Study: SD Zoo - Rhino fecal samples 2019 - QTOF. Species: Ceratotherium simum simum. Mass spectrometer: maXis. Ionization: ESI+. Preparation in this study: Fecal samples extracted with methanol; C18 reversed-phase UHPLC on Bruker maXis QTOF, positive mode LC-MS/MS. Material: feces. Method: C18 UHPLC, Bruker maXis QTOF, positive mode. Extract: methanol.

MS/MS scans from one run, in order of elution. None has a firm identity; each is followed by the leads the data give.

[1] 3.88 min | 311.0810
strong (>30%): 108.045 [C6H6NO+] 156.011 [C6H6NO2S+ (piece *S(=O)(=O)c1ccc(N)cc1)] 156.077 [C6H10N3O2+ (piece *Nc1cc(OC)nc(OC)n1)]
medium (5-30%): 92.050 [C6H6N+ (piece *c1ccc(N)cc1)] 154.061 [C6H8N3O2+ (piece *Nc1cc(OC)nc(OC)n1)] 155.069 157.080 173.058 218.023 [C6H8N3O4S+ (piece *S(=O)(=O)Nc1cc(OC)nc(OC)n1)] 245.104 [C12H13N4O2+ (H2O2S lost)] 311.081 [C12H15N4O4S+ (precursor)]
weak (<5%): 230.080
Assignment: [M+H]+ of C12H14N4O4S, probably Sulfadimethoxine, COc1cc(NS(=O)(=O)c2ccc(N)cc2)nc(OC)n1. Likely class: Benzene and substituted derivatives.
Possible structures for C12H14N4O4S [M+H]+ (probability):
  Sulfadimethoxine, COc1cc(NS(=O)(=O)c2ccc(N)cc2)nc(OC)n1 (79%)
  sulphamoprine, COc1cc(OC)nc(NS(=O)(=O)c2ccc(N)cc2)n1 (9%)
  Sulfadoxine, COc1ncnc(NS(=O)(=O)c2ccc(N)cc2)c1OC (5%)
  none of these (7%)

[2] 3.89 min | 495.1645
strong (>30%): 423.123 [C27H19O5+ (H8O4 lost)] 424.126
medium (5-30%): 251.071 [C16H11O3+] 371.129 [C24H19O4+] 395.128 [C26H19O4+] 396.131 413.138 [C26H21O5+ (CH6O4 lost)] 414.143 441.133 [C27H21O6+ (3 H2O lost)] 459.144 [C27H23O7+ (2 H2O lost)]
weak (<5%): 353.115 381.112 [C25H17O4+] 425.128
Assignment: Ion formula probably C27H27O9+.

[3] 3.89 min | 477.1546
strong (>30%): 423.123 [C27H19O5+ (3 H2O lost)] 424.128
medium (5-30%): 251.071 [C16H11O3+] 252.080 353.115 371.135 395.131 396.133 413.140 [C26H21O5+ (CH2O2 + H2O lost)] 414.141 441.130 459.146 [C27H23O7+ (H2O lost)]
weak (<5%): 173.057 405.116
Assignment: Ion formula probably C27H25O8+. A better scan would help confirm this.

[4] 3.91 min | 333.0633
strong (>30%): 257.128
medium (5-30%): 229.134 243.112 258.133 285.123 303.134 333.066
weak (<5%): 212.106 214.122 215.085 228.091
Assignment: Ion formula C12H14N4NaO4S+; adduct and structure open. Another ion of the same compound would help confirm this. Some main peaks are unassigned, so the spectrum may be mixed.

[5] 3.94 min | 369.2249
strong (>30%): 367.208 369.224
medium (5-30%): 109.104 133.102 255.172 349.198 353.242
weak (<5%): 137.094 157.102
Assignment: Ion formula probably C18H34NaO6+. A better scan would help confirm this.

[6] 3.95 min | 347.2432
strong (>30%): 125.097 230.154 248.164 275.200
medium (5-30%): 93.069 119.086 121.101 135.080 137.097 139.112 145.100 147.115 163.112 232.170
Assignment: Ion formula probably C18H35O6+. A better scan would help confirm this.

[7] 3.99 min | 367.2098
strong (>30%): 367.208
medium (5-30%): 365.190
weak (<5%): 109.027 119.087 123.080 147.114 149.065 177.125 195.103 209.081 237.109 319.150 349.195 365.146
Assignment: Ion formula probably C18H32NaO6+. A better scan would help confirm this.

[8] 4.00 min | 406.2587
strong (>30%): 203.128 [C10H19O4+] 406.259 [C23H36NO5+ (precursor)]
medium (5-30%): 121.102 [C9H13+] 139.111 [C9H15O+] 185.117 [C10H17O3+] 204.131 206.116 288.200 306.206 [C18H28NO3+]
weak (<5%): 95.085 [C7H11+] 97.064 [C6H9O+] 97.100 [C7H13+] 186.121 234.109
Assignment: Ion formula probably C23H36NO5+. A better scan would help confirm this.
